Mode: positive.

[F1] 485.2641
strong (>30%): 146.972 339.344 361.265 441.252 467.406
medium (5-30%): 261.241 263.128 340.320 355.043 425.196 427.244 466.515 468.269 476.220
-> The ion is C23H43NaO7P+. This scan alone may not settle the call. Retention 7.8 min.

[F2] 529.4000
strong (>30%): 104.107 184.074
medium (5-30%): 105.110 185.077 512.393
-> Ranked ion formulas (unconfirmed): C25H58N2O7P+ (score 0.17, explains 86%). Fragments with one fitting formula: 104.107 C5H14NO+. Commonly read as 104.107 (choline), though other structures fit. Retention 7.8 min.

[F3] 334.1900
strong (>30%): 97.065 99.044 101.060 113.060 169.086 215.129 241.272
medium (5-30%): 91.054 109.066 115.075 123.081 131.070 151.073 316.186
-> Fragments with one fitting formula: 113.060 C6H9O2+, 109.066 C7H9O+, 91.054 C7H7+. Commonly read as 91.054 (benzyl or tropylium), though other structures fit. Retention 7.9 min.

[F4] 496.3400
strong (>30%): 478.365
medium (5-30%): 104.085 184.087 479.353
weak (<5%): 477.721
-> The ion is C24H51NO7P+. This scan alone may not settle the call. Some main peaks are unassigned, so the spectrum may be mixed. Retention 7.9 min.

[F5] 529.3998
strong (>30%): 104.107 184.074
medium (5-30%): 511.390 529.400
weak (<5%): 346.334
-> Ranked ion formulas (unconfirmed): C25H58N2O7P+ (score 0.25, explains 96%). Mass differences fit H2O to 511.390. Fragments with one fitting formula: 104.107 C5H14NO+. Commonly read as 104.107 (choline), though other structures fit. Retention 7.9 min.

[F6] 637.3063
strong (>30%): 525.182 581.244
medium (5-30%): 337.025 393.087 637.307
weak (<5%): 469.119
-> Ion formula probably C33H51O8P2+. This ion alone may not settle the call. Retention 8.0 min.
Peak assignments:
337.025 = C11H15O8P2+
393.087 = C15H23O8P2+
469.119 = C21H27O8P2+
525.182 = C25H35O8P2+
581.244 = C29H43O8P2+ loss of C4H8
637.307 = precursor

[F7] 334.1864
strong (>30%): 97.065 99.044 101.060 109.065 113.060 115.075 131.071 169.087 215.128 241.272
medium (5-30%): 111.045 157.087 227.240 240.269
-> Ion C15H28NO7+, likely [M+NH4]+ of C15H24O7; structure open. This scan alone may not settle the call. Retention 8.1 min.
Peak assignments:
97.065 = C6H9O+
99.044 = C5H7O2+
101.060 = C5H9O2+
109.065 = C7H9O+
111.045 = C6H7O2+
113.060 = C6H9O2+
115.075 = C6H11O2+
131.071 = C6H11O3+
157.087 = C8H13O3+
169.087 = C9H13O3+
215.128 = C11H19O4+

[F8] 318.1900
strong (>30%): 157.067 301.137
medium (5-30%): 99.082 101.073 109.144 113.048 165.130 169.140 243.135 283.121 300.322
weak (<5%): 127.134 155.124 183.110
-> The ion is C15H28NO6+. This scan alone may not settle the call. Some main peaks are unassigned, so the spectrum may be mixed. Retention 8.1 min.

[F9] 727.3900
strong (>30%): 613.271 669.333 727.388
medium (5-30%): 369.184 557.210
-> Ranked ion formulas (unconfirmed): C32H59N2O16+ (score 0.08, explains 61%). Retention 8.2 min.

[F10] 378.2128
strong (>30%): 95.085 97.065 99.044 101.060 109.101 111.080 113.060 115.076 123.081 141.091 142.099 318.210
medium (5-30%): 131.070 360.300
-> Ion formula probably C17H32NO8+. This scan alone may not settle the call. Retention 8.2 min.
Peak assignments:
95.085 = C7H11+
97.065 = C6H9O+
99.044 = C5H7O2+
101.060 = C5H9O2+
109.101 = C8H13+
111.080 = C7H11O+
113.060 = C6H9O2+
115.076 = C6H11O2+
123.081 = C8H11O+
131.070 = C6H11O3+
141.091 = C8H13O2+

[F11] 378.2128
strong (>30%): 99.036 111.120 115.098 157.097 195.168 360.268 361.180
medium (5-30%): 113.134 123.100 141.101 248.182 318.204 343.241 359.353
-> Ion formula probably C17H32NO8+. This scan alone may not settle the call. Some main peaks are unassigned, so the spectrum may be mixed. Retention 8.2 min.

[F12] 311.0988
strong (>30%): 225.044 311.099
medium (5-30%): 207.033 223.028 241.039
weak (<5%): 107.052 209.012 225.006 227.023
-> Likely siloxane background ion. Retention 8.3 min.

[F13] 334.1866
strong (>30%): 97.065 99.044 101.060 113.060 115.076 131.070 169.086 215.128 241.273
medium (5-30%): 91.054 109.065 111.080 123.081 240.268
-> Ion formula probably C15H28NO7+. The call may need more than this one scan. Retention 8.3 min.
Peak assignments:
91.054 = C7H7+
97.065 = C6H9O+
99.044 = C5H7O2+
101.060 = C5H9O2+
109.065 = C7H9O+
111.080 = C7H11O+
113.060 = C6H9O2+
115.076 = C6H11O2+
123.081 = C8H11O+
131.070 = C6H11O3+
169.086 = C9H13O3+
215.128 = C11H19O4+

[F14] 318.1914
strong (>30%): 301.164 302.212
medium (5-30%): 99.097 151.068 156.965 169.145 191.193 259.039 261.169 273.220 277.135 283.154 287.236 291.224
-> Ion C15H28NO6+, likely [M+NH4]+ of C15H24O6; structure open. This scan alone may not settle the call. Retention 8.4 min.
Peak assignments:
261.169 = C13H25O5+ loss of C2H3NO
283.154 = C15H23O5+ loss of H2O + NH3
301.164 = C15H25O6+ loss of NH3

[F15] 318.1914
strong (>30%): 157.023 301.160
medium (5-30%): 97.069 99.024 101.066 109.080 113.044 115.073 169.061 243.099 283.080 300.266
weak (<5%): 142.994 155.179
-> The ion is C15H28NO6+. This scan alone may not settle the call. Retention 8.5 min.

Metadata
MS platform: LTQ Velos ETD
Method: LC-MS/MS lipidomics, positive mode
Run type: pooled QC
Study: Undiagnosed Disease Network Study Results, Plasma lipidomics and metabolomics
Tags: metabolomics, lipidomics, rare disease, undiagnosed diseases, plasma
